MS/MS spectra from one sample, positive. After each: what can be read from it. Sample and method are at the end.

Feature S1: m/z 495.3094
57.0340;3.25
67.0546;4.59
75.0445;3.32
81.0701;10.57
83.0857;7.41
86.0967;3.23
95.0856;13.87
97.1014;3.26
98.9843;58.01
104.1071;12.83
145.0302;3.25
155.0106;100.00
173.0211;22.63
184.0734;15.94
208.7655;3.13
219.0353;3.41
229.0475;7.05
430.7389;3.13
Ion C24H48O8P+, likely [M+H]+ of C24H47O8P; structure open. Likely class: Glycerophospholipids. Confidence 0.96. Observed at 337 s.
Peak assignments: 229.0475 C6H14O7P+ | 184.0734 C9H12O4+• | 173.0211 C3H10O6P+ | 155.0106 C3H8O5P+ | 98.9843 H4O4P+ | 95.0856 C7H11+ | 83.0857 C6H11+ | 81.0701 C6H9+ | 67.0546 C5H7+

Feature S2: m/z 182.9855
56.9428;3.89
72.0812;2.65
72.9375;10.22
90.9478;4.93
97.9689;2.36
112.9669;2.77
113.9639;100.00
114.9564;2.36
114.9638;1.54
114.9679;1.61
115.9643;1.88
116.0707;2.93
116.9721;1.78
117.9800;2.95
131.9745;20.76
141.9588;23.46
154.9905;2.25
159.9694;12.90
Reads as inorganic or metal-containing ion. Confidence 0.80. Observed at 338 s.

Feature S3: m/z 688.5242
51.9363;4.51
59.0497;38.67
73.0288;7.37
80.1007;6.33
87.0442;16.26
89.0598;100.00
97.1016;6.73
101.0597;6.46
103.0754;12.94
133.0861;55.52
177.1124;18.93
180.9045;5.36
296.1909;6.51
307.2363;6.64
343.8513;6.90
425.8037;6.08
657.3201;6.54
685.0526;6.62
Tentatively CCCCCCCCCCCCOCCOCCOCCOCCOCCOCCOCCOCCOCCOCCOCCO or a related isomer (C34H70O12, [M+NH4]+). Likely class: Organooxygen compounds. Confidence 0.62. Observed at 341 s.
Peak assignments: 177.1124 C8H17O4+ | 133.0861 C6H13O3+ | 103.0754 C5H11O2+ | 101.0597 C5H9O2+ | 97.1016 C7H13+ | 89.0598 C4H9O2+ | 87.0442 C4H7O2+ | 73.0288 C3H5O2+ | 59.0497 C3H7O+
Structure candidates for C34H70O12 [M+NH4]+, most likely first: CCCCCCCCCCCCOCCOCCOCCOCCOCCOCCOCCOCCOCCOCCOCCO, p=0.62 | something else, p=0.38

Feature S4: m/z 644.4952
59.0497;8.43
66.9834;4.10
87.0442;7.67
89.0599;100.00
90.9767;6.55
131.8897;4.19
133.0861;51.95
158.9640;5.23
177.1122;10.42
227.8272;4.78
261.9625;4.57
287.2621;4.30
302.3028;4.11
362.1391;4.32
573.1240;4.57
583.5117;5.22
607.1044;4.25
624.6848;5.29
Tentatively CCCCCCCCCCCCOCCOCCOCCOCCOCCOCCOCCOCCOCCOCCO or a related isomer (C32H66O11, [M+NH4]+). Likely class: Organooxygen compounds. Confidence 0.64. Observed at 343 s.
Peak assignments: 177.1122 C8H17O4+ | 133.0861 C6H13O3+ | 89.0599 C4H9O2+ | 87.0442 C4H7O2+ | 59.0497 C3H7O+
Structure candidates for C32H66O11 [M+NH4]+, most likely first: CCCCCCCCCCCCOCCOCCOCCOCCOCCOCCOCCOCCOCCOCCO, p=0.64 | something else, p=0.36

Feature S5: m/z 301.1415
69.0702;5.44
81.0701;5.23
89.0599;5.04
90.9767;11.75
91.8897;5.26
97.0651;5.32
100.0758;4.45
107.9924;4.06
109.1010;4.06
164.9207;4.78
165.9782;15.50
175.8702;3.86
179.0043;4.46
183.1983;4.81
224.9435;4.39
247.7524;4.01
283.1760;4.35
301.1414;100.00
Tentative composition C16H22NaO4+. A better scan would help confirm this. Observed at 339 s.

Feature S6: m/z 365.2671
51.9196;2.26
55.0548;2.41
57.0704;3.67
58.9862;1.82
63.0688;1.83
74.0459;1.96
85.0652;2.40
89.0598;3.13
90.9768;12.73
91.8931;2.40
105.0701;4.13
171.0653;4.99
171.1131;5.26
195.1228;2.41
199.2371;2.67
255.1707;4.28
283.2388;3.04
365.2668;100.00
Tentative composition C20H38NaO4+. Another ion of the same compound would help confirm this. Observed at 340 s.

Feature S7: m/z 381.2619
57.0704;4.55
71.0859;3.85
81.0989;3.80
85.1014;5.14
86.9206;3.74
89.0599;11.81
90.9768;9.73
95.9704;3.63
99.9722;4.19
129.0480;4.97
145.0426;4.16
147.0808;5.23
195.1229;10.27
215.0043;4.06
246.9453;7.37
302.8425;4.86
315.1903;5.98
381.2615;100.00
The ion is C20H38NaO5+. Another ion of the same compound would help confirm this. Observed at 337 s.

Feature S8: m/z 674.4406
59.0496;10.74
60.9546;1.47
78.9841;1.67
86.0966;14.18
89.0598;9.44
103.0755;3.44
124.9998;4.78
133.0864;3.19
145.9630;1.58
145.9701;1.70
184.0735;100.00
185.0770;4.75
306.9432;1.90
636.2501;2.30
Tentative composition C35H65NO9P+. Likely class: Glycerophospholipids. Confidence 0.84. Observed at 340 s.
Peak assignments: 184.0735 C5H15NO4P+ | 124.9998 C2H6O4P+ | 86.0966 C5H12N+ | 59.0496 C3H7O+

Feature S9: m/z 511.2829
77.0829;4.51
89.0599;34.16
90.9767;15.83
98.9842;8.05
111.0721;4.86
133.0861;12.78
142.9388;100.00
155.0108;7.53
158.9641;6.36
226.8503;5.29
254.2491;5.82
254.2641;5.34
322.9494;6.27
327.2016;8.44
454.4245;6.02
Ion C29H44KO5+, likely [M+K]+ of C29H44O5; structure open. Likely class: Prenol lipids. Another ion of the same compound would help confirm this. Confidence 0.88. Observed at 342 s.
Peak assignments: 155.0108 C5H8KO3+ | 142.9388 C2KO5+ | 98.9842 C2H4KO2+

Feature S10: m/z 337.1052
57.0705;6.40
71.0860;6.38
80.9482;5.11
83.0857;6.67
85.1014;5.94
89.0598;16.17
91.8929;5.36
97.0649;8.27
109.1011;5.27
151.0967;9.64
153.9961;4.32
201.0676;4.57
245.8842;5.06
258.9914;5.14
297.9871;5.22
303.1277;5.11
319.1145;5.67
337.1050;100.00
Tentative composition C18H18NaO5+. A better scan would help confirm this. Observed at 339 s.

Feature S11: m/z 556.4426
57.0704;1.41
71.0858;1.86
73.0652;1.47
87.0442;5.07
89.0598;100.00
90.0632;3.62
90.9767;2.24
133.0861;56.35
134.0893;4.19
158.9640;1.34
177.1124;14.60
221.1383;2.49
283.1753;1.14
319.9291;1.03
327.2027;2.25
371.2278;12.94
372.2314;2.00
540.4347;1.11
Likely Octaethylene glycol monododecyl ether, CCCCCCCCCCCCOCCOCCOCCOCCOCCOCCOCCOCCO or a close isomer (C28H58O9, [M+NH4]+). Likely class: Organooxygen compounds. Confidence 0.73. Observed at 343 s.
Peak assignments: 371.2278 C16H35O9+ | 177.1124 C8H17O4+ | 133.0861 C6H13O3+ | 89.0598 C4H9O2+ | 87.0442 C4H7O2+
Structure candidates for C28H58O9 [M+NH4]+, most likely first: Octaethylene glycol monododecyl ether, CCCCCCCCCCCCOCCOCCOCCOCCOCCOCCOCCOCCO, p=0.73 | something else, p=0.27

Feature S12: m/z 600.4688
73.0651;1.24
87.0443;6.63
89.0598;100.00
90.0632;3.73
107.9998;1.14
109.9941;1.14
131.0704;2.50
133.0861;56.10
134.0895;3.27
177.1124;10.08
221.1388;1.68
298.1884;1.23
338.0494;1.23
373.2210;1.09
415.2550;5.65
Likely Polidocanol, CCCCCCCCCCCCOCCOCCOCCOCCOCCOCCOCCOCCOCCO or a close isomer (C30H62O10, [M+NH4]+). Likely class: Organooxygen compounds. Confidence 0.85. Observed at 342 s.
Peak assignments: 415.2550 C18H39O10+ | 177.1124 C8H17O4+ | 133.0861 C6H13O3+ | 89.0598 C4H9O2+ | 87.0443 C4H7O2+
Structure candidates for C30H62O10 [M+NH4]+, most likely first: Polidocanol, CCCCCCCCCCCCOCCOCCOCCOCCOCCOCCOCCOCCOCCO, p=0.85 | something else, p=0.15

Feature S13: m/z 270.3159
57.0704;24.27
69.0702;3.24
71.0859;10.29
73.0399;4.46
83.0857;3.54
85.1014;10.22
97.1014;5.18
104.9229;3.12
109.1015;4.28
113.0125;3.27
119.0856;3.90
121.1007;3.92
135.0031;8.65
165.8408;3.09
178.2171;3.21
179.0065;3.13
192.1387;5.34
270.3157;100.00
The ion is C18H40N+. Likely class: Organonitrogen compounds. A better scan would help confirm this. Confidence 0.98. Observed at 342 s.
Peak assignments: 270.3157 C18H40N+ precursor | 97.1014 C7H13+ | 85.1014 C6H13+ | 83.0857 C6H11+ | 71.0859 C5H11+ | 69.0702 C5H9+ | 57.0704 C4H9+

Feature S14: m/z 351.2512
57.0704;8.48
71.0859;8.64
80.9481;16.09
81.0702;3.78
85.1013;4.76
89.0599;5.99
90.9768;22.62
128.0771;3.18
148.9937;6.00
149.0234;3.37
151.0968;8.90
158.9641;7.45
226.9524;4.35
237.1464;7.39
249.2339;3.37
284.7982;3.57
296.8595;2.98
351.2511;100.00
The ion is C19H36NaO4+. A better scan would help confirm this. Observed at 341 s.

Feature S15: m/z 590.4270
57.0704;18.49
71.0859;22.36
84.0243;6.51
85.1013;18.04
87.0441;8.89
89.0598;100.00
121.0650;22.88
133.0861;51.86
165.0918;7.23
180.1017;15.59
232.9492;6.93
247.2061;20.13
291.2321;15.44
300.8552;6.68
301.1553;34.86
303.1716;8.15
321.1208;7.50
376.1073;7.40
Tentatively CCCCCCCCCc1ccc(OCCOCCOCCOCCOCCOCCOCCOCCO)cc1 or a related isomer (C31H56O9, [M+NH4]+). Likely class: Phenol ethers. Confidence 0.52. Observed at 339 s.
Peak assignments: 291.2321 C19H31O2+ | 247.2061 C17H27O+ | 180.1017 C10H14NO2+ | 165.0918 C10H13O2+ | 121.0650 C8H9O+ | 87.0441 C4H7O2+ | 85.1013 C6H13+ | 71.0859 C5H11+ | 57.0704 C4H9+
Structure candidates for C31H56O9 [M+NH4]+, most likely first: CCCCCCCCCc1ccc(OCCOCCOCCOCCOCCOCCOCCOCCO)cc1, p=0.42 | CCCCCCC(C)(C)c1ccc(OCCOCCOCCOCCOCCOCCOCCOCCO)cc1, p=0.07 | CCC(C)CCC(CC)c1ccc(OCCOCCOCCOCCOCCOCCOCCOCCO)cc1, p=0.03 | something else, p=0.48

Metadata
Species: Mus musculus
Acquired on: Q Exactive
Method: C18 positive mode DDA Q Exactive
Material: feces
Data set: Maternal Infant Mouse Antibiotics
